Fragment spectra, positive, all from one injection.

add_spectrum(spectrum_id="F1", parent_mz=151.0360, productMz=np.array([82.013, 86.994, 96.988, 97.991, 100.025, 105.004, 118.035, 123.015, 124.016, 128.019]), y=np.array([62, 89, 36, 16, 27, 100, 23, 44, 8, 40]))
Reads as magnesium adduct ion (MgC5H7N2O2+). Confidence 0.59. Observed at 15 s.

add_spectrum(spectrum_id="F2", parent_mz=196.1014, productMz=np.array([79.021, 84.078, 86.100, 102.056, 116.068, 116.977, 117.077, 118.087, 119.089, 178.909]), y=np.array([24, 9, 6, 6, 5, 40, 16, 100, 15, 6]), annotation=["C2H7OS+", "", "", "C4H8NO2+", "", "", "", "C5H12NO2+", "", ""])
Best ion formula, uncertain: C7H18NO3S+. This scan alone may not settle the call. Confidence 0.70. Observed at 28 s.

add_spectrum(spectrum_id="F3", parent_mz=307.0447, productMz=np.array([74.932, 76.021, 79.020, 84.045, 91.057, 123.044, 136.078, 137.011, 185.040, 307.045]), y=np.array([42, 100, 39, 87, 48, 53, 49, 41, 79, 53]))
Unknown. Observed at 29 s.

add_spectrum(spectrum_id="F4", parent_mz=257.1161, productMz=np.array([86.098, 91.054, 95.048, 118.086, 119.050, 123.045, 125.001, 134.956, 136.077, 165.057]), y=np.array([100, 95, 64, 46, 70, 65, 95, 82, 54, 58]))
Small ions: 118.086 C5H12NO2+, 86.098 C5H12N+. Observed at 30 s.

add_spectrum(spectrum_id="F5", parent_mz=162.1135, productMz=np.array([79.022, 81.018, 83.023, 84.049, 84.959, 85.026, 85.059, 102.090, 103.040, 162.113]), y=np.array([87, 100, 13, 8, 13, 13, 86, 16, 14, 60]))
Ion formula C7H16NO3+; adduct and structure open. Some main peaks are unassigned, so the spectrum may be mixed. Observed at 46 s.

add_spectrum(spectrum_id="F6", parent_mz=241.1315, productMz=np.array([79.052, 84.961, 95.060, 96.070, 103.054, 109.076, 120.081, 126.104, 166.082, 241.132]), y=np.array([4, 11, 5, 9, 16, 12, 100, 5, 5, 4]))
Ranked ion formulas (unconfirmed): C15H17N2O+ (67% of fragment height). Observed at 46 s.

add_spectrum(spectrum_id="F7", parent_mz=147.0771, productMz=np.array([76.998, 84.045, 84.081, 84.951, 85.033, 86.005, 91.054, 95.009, 116.983, 130.051]), y=np.array([2, 100, 17, 2, 2, 3, 3, 11, 2, 10]), annotation=["", "C4H6NO+", "", "", "", "", "", "", "", "C5H8NO3+"])
Likely Glutamine, NC(=O)CCC(N)C(=O)O (C5H10N2O3, [M+H]+). Class: Carboxylic acids and derivatives. This scan alone may not settle the call. Confidence 0.85. Observed at 48 s.
Chance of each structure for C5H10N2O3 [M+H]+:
  Glutamine, NC(=O)CCC(N)C(=O)O, p=0.85
  something else, p=0.15

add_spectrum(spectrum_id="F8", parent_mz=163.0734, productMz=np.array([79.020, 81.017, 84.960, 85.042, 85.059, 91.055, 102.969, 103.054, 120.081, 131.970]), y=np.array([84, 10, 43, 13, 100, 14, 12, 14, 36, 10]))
Mass differences fit C2H4O2 to 103.054. Observed at 60 s.

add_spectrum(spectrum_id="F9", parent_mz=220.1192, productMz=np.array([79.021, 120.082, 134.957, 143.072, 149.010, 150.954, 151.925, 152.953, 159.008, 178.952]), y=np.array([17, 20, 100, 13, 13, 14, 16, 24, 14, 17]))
Best ion formula, uncertain: C9H18NO5+. This scan alone may not settle the call. Some main peaks are unassigned, so the spectrum may be mixed. Observed at 69 s.

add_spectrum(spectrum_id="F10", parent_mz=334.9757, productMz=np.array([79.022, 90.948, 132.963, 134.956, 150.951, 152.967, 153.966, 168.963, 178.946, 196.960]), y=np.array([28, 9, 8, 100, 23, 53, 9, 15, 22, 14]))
Likely inorganic or metal-containing ion. Confidence 0.80. Observed at 75 s.

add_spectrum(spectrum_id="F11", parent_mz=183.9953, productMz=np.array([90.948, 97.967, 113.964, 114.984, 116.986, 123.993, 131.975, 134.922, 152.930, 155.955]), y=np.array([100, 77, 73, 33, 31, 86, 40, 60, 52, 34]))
Likely inorganic or metal-containing ion. This scan alone may not settle the call. Confidence 0.78. Observed at 97 s.

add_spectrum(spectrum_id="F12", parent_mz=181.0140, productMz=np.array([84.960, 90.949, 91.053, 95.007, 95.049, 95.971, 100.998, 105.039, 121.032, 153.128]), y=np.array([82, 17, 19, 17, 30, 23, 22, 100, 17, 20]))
Unknown. Observed at 97 s.

add_spectrum(spectrum_id="F13", parent_mz=232.1560, productMz=np.array([85.029, 90.948, 100.965, 114.967, 118.943, 136.955, 143.951, 157.013, 175.119, 232.153]), y=np.array([100, 17, 16, 12, 22, 13, 11, 10, 11, 18]), annotation=["C4H5O2+", "", "", "", "", "", "", "", "", "C11H22NO4+ precursor"])
Best ion formula, uncertain: C11H22NO4+. This scan alone may not settle the call. Confidence 0.87. Observed at 103 s.

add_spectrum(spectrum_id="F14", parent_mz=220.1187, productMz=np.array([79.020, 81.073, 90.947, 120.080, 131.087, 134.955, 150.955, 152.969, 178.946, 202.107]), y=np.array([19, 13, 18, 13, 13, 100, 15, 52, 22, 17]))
Best ion formula, uncertain: C9H18NO5+. This scan alone may not settle the call. Some main peaks are unassigned, so the spectrum may be mixed. Observed at 103 s.

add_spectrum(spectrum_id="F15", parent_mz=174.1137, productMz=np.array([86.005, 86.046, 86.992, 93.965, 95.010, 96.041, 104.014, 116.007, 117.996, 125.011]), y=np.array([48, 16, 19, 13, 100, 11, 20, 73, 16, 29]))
Best ion formula, uncertain: C8H16NO3+. This scan alone may not settle the call. Some main peaks are unassigned, so the spectrum may be mixed. Observed at 115 s.

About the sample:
Sample origin: Mus musculus
Mass spectrometer: maXis
Study design: Mice were infected with Leishmania major in the footpad, and infected and uninfected footpad tissue was collected to profile host metabolite changes in cutaneous leishmaniasis. Tissue was extracted with aqueous and organic solvents and analysed by untargeted LC-MS/MS.
Material: footpad tissue
Study: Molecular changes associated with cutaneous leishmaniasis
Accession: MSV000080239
